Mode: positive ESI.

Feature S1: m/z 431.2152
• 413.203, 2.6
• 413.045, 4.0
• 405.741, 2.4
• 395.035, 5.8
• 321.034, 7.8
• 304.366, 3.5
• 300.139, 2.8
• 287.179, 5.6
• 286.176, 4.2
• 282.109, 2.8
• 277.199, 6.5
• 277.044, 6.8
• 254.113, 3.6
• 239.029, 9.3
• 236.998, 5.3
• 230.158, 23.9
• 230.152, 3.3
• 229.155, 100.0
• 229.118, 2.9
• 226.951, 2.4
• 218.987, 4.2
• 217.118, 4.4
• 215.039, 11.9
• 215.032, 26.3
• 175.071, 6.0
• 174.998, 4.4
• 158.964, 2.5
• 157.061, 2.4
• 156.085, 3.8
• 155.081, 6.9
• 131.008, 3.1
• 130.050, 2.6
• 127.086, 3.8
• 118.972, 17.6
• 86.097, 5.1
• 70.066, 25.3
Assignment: Low-mass fragments fit 86.097 C5H12N+, 70.066 C4H8N+. Possible markers: 70.066 (proline immonium). It comes off at 6.2 min.

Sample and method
Organism: Euploea core
Instrument: Q Exactive
Study design: Untargeted metabolomics of a gut segment (midgut, MG1) from the butterfly Euploea core.
Study: Euploeacore ECMG1gutsegment untargeted mzxml
